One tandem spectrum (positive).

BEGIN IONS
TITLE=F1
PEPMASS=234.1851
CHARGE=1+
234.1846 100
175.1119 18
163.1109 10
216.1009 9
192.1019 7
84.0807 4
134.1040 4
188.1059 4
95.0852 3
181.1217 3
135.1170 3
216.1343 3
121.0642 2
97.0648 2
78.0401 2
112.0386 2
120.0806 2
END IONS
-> Tentatively 5-methoxy-1-methyl-2-(propylamino)tetralin, CCCNC1CCc2c(OC)cccc2C1C (C15H23NO, [M+H]+). RT = 2.5 min.
Possible structures for C15H23NO [M+H]+ (probability): 5-methoxy-1-methyl-2-(propylamino)tetralin, CCCNC1CCc2c(OC)cccc2C1C: 0.59; none of these: 0.41
Assigned peaks: m/z 234.1846 precursor; m/z 175.1119 C12H15O+ (C3H9N lost); m/z 163.1109 C11H15O+ (C4H9N lost); m/z 135.1170 C10H15+ (C5H9NO lost); m/z 121.0642 C8H9O+; m/z 120.0806 C8H10N+; m/z 97.0648 C6H9O+; m/z 95.0852 C7H11+; m/z 84.0807 C5H10N+

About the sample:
Organism or sample type: Homo sapiens
MS platform: Q Exactive
Preparation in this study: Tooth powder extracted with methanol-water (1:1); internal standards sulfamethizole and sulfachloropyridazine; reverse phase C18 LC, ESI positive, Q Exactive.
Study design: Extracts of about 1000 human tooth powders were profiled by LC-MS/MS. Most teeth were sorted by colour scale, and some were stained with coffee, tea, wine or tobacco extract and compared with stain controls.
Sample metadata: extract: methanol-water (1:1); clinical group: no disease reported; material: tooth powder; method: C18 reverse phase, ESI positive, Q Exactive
Study: phase2 1000 teeth
